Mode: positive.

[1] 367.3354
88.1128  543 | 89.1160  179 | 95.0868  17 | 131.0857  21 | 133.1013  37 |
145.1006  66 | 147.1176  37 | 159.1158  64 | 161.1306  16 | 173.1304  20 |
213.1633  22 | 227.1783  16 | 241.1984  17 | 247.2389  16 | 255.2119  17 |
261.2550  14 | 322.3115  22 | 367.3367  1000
Fragments with one fitting formula: 147.1176 C11H15+, 145.1006 C11H13+, 133.1013 C10H13+, 88.1128 C5H14N+. No formula scored well. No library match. RT 9.2 min.

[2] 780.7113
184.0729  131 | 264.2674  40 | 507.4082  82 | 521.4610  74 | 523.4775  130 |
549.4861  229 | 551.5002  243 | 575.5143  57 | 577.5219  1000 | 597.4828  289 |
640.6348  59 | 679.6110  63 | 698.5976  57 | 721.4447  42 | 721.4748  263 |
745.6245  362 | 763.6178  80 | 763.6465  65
Tentative composition C48H94NO6+. RT 9.3 min.
Peak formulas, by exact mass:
- 184.0729 C9H12O4+•
- 264.2674 C18H34N+
- 549.4861 C35H65O4+
- 551.5002 C35H67O4+
- 577.5219 C37H69O4+

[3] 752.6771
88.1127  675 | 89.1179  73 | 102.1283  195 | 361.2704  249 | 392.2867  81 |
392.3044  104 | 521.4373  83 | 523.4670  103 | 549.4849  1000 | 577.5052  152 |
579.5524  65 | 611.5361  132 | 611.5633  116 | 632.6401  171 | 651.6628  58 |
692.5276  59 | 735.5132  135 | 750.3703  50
Tentative composition C46H90NO6+. (p = 0.84). RT 8.9 min.
Peak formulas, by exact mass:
- 392.3044 C28H40O+•
- 549.4849 C35H65O4+
- 577.5052 C36H67NO4+•
- 611.5633 C38H75O5+
- 651.6628 C43H87O3+

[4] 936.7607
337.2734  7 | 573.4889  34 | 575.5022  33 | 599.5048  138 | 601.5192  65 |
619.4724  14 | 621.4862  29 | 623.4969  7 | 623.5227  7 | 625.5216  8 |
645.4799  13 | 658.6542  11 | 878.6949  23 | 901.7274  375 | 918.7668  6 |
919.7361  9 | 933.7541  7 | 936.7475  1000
Tentative composition C59H102NO7+. RT 8.9 min.
Peak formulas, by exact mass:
- 573.4889 C37H65O4+
- 575.5022 C37H67O4+
- 599.5048 C39H67O4+
- 601.5192 C39H69O4+
- 621.4862 C41H65O4+
- 901.7274 C59H97O6+ loss of H2O + NH3

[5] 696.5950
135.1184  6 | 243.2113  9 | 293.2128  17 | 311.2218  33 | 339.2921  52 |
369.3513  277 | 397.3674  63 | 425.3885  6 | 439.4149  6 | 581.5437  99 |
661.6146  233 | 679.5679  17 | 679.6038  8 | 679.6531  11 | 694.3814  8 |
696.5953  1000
Likely formula C45H74O4 ([M+NH4]+, ion C45H78NO4+). (p = 0.83). RT 9.3 min.
Peak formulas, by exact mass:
- 311.2218 C18H31O4+
- 339.2921 C24H37N+•
- 369.3513 C27H45+
- 397.3674 C25H49O3+
- 679.5679 C45H75O4+ loss of NH3
- 696.5953 precursor

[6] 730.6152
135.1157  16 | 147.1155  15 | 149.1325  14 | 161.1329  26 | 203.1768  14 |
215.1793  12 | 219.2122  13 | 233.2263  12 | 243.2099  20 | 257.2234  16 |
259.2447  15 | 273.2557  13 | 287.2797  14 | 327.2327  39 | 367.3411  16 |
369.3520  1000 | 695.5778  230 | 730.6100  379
Likely the lipid CE 22:6;O (C49H76O3, [M+NH4]+). (p = 0.85). RT 9.2 min.
Peak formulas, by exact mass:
- 369.3520 C27H45+
- 695.5778 C49H75O2+ loss of H2O + NH3
- 730.6100 precursor

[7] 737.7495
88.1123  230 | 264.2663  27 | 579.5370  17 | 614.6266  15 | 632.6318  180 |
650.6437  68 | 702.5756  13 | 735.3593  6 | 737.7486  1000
Fragments with one fitting formula: 88.1123 C5H14N+. Candidate ion formulas, none certain: C47H97N2O3+, score 0.38. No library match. RT 8.9 min.

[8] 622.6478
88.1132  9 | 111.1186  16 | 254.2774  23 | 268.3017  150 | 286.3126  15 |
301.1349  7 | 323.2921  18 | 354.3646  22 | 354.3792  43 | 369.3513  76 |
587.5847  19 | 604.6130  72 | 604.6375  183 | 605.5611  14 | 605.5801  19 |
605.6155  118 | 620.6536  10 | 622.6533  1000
Likely formula C41H83NO2 ([M+H]+, ion C41H84NO2+). RT 9.2 min.

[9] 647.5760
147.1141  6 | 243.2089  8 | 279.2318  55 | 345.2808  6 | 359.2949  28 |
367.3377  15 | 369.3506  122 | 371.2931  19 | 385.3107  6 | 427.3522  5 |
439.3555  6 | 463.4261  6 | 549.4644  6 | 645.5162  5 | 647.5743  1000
A weak lead: CE 18:3, C45H74O2, [M+H]+. (p = 0.54). RT 9.3 min.
Peak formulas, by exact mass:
- 243.2089 C18H27+
- 279.2318 C18H31O2+
- 345.2808 C23H37O2+
- 359.2949 C24H39O2+
- 367.3377 C27H43+
- 369.3506 C27H45+
- 371.2931 C25H39O2+
- 385.3107 C26H41O2+
- 439.3555 C30H47O2+
- 463.4261 C34H55+
- 549.4644 C38H61O2+ loss of C7H14
- 647.5743 precursor

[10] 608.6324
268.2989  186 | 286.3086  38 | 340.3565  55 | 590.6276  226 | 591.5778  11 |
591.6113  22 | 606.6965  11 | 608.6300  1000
Likely formula C40H81NO2 ([M+H]+, ion C40H82NO2+). (p = 1.00). RT 9.0 min.
Peak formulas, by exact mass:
- 268.2989 C18H38N+
- 286.3086 C18H40NO+
- 340.3565 C22H46NO+
- 608.6300 precursor
Chance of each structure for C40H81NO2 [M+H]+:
- N-[(2S,3R)-3-hydroxyoctadecan-2-yl]docosanamide, CCCCCCCCCCCCCCCCCCCCCC(=O)NC(C)C(O)CCCCCCCCCCCCCCC 0.30
- CCCCCCCCCCCCCCCCCCCCCC(=O)NC(CO)CCCCCCCCCCCCCCCC (in silico) 0.05
- other 0.65

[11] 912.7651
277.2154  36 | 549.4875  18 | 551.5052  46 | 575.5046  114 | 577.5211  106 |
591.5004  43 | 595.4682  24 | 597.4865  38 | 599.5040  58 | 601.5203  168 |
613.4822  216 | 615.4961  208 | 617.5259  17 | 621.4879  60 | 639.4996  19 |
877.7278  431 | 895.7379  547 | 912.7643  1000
Tentative composition C57H102NO7+. RT 9.3 min.
Peak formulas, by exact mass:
- 277.2154 C18H29O2+
- 575.5046 C37H67O4+
- 595.4682 C39H63O4+
- 597.4865 C39H65O4+
- 599.5040 C39H67O4+
- 601.5203 C39H69O4+
- 613.4822 C39H65O5+
- 615.4961 C39H67O5+
- 877.7278 C57H97O6+ loss of H2O + NH3
- 895.7379 C57H99O7+ loss of NH3
- 912.7643 precursor

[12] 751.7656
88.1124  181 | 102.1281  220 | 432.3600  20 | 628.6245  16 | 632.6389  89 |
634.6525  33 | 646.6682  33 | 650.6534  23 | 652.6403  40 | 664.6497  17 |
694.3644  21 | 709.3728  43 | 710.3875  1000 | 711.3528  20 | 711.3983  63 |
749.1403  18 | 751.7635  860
Fragments with one fitting formula: 102.1281 C6H16N+, 88.1124 C5H14N+. No formula scored well. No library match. RT 9.0 min.

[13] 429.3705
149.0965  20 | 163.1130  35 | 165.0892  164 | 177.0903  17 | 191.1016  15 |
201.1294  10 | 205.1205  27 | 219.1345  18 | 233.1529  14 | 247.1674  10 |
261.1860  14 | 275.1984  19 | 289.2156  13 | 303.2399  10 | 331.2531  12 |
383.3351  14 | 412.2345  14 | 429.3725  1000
Fragments with one fitting formula: 149.0965 C10H13O+. Candidate ion formulas, none certain: C27H50NaO2+, score 0.08. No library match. RT 9.1 min.

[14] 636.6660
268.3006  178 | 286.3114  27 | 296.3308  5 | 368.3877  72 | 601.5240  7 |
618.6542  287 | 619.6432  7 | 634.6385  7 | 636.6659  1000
[M+H]+ of C42H85NO2; a weak lead is N-[(2S,3R)-3-hydroxyoctadecan-2-yl]tetracosanamide, CCCCCCCCCCCCCCCCCCCCCCCC(=O)NC(C)C(O)CCCCCCCCCCCCCCC or something close to it. (p = 0.53). RT 9.3 min.
Peak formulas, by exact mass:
- 268.3006 C18H38N+
- 286.3114 C18H40NO+
- 368.3877 C24H50NO+
- 618.6542 C42H84NO+ loss of H2O
- 636.6659 precursor
Chance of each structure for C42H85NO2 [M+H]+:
- N-[(2S,3R)-3-hydroxyoctadecan-2-yl]tetracosanamide, CCCCCCCCCCCCCCCCCCCCCCCC(=O)NC(C)C(O)CCCCCCCCCCCCCCC 0.53
- N-(1-hydroxyoctadecan-2-yl)tetracosanamide, CCCCCCCCCCCCCCCCCCCCCCCC(=O)NC(CO)CCCCCCCCCCCCCCCC 0.05
- other 0.42

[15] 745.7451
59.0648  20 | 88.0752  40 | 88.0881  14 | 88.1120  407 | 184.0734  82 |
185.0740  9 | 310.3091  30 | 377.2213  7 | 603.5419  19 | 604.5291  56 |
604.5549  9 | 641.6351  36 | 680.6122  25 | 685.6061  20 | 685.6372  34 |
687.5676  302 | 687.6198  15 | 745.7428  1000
Fragments with one fitting formula: 88.1120 C5H14N+, 88.0752 C4H10NO+. No formula scored well. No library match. RT 9.3 min.

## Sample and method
Method: positive mode QTOF
Run type: pooled QC
Data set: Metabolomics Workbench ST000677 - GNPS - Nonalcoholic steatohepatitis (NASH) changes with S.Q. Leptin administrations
